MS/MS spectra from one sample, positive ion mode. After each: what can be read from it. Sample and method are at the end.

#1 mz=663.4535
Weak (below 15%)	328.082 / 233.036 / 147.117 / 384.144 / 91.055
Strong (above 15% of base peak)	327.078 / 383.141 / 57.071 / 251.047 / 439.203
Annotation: Likely formula C42H63O4P ([M+H]+, ion C42H64O4P+). It comes off at 15.0 min. Energy setting: 55.

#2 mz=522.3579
Weak (below 15%)	180.089 / 304.880 / 270.279
Strong (above 15% of base peak)	179.086 [C14H11+] / 178.078 [C14H10+•]
Annotation: Tentative composition C33H48NO4+. Confidence 0.69. It comes off at 15.0 min. Energy setting: 55.

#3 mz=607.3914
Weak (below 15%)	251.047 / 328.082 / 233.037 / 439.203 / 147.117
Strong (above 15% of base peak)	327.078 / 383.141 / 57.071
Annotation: Likely formula C38H55O4P ([M+H]+, ion C38H56O4P+). It comes off at 15.0 min. Energy setting: 55.

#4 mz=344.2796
Weak (below 15%)	313.280 / 97.013 / 74.884
Strong (above 15% of base peak)	304.876 / 56.050 [C3H6N+] / 57.071 [C4H9+] / 270.279 / 95.086 [C7H11+] / 254.285 [C17H36N+] / 60.961 / 55.055 [C4H7+] / 86.061 [C4H8NO+] / 69.071 [C5H9+] / 71.086 [C5H11+] / 67.055 [C5H7+] / 83.086 [C6H11+] / 60.045 [C2H6NO+] / 81.070 [C6H9+]
Annotation: Tentative composition C19H38NO4+. Confidence 0.81. It comes off at 15.0 min. Energy setting: 55.

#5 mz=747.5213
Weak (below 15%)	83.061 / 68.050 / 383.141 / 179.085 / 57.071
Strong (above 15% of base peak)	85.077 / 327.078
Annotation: Fragments with one fitting formula: 85.077 C4H9N2+, 83.061 C4H7N2+. It comes off at 15.1 min. Energy setting: 55.

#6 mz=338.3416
Weak (below 15%)	202.203 / 107.086 [C8H11+] / 304.880 / 109.102 [C8H13+] / 86.061 [C4H8NO+] / 111.081 [C7H11O+] / 114.092 [C6H12NO+] / 135.117 [C10H15+]
Strong (above 15% of base peak)	69.071 [C5H9+] / 83.086 [C6H11+] / 57.071 [C4H9+] / 55.055 [C4H7+] / 97.102 [C7H13+] / 95.086 [C7H11+] / 71.086 [C5H11+] / 81.071 [C6H9+] / 93.070 [C7H9+] / 67.055 [C5H7+] / 97.065 [C6H9O+] / 100.076 [C5H10NO+] / 121.101 [C9H13+] / 79.055 [C6H7+]
Annotation: Tentatively the lipid FA 22:1 amide (C22H43NO, [M+H]+). Confidence 0.56. It comes off at 15.1 min. Energy setting: 55.

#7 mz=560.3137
Strong (above 15% of base peak)	179.086 [C14H11+] / 178.077 [C14H10+•] / 95.086 [C7H11+] / 206.086 / 81.070 [C6H9+] / 55.055 [C4H7+] / 107.086 [C8H11+] / 304.866 / 93.070 [C7H9+] / 59.061 / 67.055 [C5H7+] / 65.999 / 127.075 [C7H11O2+] / 481.241 / 65.911 / 66.020 / 117.058 [C8H7N+•]
Annotation: Tentative composition C26H52KNO7P+. The call may need more than this one scan. Confidence 0.60. It comes off at 15.1 min. Energy setting: 55.

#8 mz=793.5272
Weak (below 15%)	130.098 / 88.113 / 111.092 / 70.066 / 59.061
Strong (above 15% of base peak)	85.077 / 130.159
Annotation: Fragments with one fitting formula: 130.159 C8H20N+, 130.098 C5H12N3O+, 85.077 C4H9N2+. It comes off at 15.1 min. Energy setting: 55.

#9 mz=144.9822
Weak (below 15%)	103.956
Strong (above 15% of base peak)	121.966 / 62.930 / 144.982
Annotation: Reads as inorganic or metal-containing ion. Confidence 0.80. It comes off at 15.1 min. Energy setting: 55.

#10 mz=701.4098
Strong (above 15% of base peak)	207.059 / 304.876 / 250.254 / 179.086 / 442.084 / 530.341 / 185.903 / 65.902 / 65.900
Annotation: Tentative composition C42H63KO4P+. Another ion of the same compound would help confirm this. Some main peaks are unassigned, so the spectrum may be mixed. It comes off at 15.1 min. Energy setting: 55.

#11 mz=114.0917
Weak (below 15%)	90.948 / 79.055 [C6H7+] / 96.081 [C6H10N+] / 69.071 [C5H9+] / 72.082 [C4H10N+] / 70.066 [C4H8N+] / 55.055 [C4H7+] / 73.077 / 97.065 [C6H9O+] / 56.050 [C3H6N+] / 67.055 [C5H7+] / 108.959 / 97.077 / 91.058 / 71.086 [C5H11+] / 68.050 [C4H6N+] / 58.066 [C3H8N+] / 86.097 [C5H12N+] / 95.061 / 55.019 [C3H3O+]
Strong (above 15% of base peak)	114.092 [C6H12NO+ (precursor)] / 72.938
Annotation: Ion formula C6H12NO+; adduct and structure open. Confidence 1.00. The spectrum may be mixed. It comes off at 15.1 min. Energy setting: 55.

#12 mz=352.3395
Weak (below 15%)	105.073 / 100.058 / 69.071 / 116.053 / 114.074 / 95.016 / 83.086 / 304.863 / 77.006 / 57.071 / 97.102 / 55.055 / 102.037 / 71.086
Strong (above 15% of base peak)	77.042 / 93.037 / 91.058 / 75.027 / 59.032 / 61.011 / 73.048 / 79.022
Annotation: Fragments with one fitting formula: 97.102 C7H13+, 83.086 C6H11+. It comes off at 15.1 min. Energy setting: 55.

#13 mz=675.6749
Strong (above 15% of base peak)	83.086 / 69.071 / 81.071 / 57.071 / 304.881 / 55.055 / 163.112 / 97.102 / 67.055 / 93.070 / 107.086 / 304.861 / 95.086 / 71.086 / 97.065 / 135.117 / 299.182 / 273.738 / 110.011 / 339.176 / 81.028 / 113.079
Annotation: Ranked ion formulas (unconfirmed): C44H87N2O2+, score 0.14. Fragments with one fitting formula: 135.117 C10H15+, 107.086 C8H11+, 97.102 C7H13+, 97.065 C6H9O+, 95.086 C7H11+, 93.070 C7H9+, 83.086 C6H11+, 81.071 C6H9+, 71.086 C5H11+, 69.071 C5H9+. It comes off at 15.1 min. Energy setting: 55.

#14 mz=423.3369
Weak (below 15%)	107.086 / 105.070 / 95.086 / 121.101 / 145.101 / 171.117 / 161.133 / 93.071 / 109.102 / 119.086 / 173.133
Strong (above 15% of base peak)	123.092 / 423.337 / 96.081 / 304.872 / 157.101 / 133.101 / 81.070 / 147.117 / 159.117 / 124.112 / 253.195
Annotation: Fragments with one fitting formula: 173.133 C13H17+, 171.117 C13H15+, 161.133 C12H17+, 157.101 C12H13+, 147.117 C11H15+, 145.101 C11H13+, 133.101 C10H13+, 124.112 C8H14N+, 123.092 C7H11N2+, 121.101 C9H13+, 119.086 C9H11+, 109.102 C8H13+, 107.086 C8H11+, 105.070 C8H9+, 96.081 C6H10N+, 95.086 C7H11+, 93.071 C7H9+, 81.070 C6H9+. It comes off at 15.1 min. Energy setting: 55.

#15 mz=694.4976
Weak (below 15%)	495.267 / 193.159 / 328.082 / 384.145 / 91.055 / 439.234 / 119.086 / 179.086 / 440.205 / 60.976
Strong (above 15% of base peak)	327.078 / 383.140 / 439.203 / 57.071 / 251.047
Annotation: Tentative composition C43H69NO4P+. It comes off at 15.1 min. Energy setting: 55.

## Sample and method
Organism or sample type: Bacteroides thetaiotaomicron
Acquired on: Thermo Q-Exactive HF
Preparation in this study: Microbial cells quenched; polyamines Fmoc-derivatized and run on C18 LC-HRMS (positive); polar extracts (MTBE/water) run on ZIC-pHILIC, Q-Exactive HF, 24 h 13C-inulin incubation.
Treatment: 13C-labelled inulin tracer
Method: Fmoc-derivatization-LC-HRMS
Strain: ATCC 29148
Time: 24 h
Material: microbial cells
Study: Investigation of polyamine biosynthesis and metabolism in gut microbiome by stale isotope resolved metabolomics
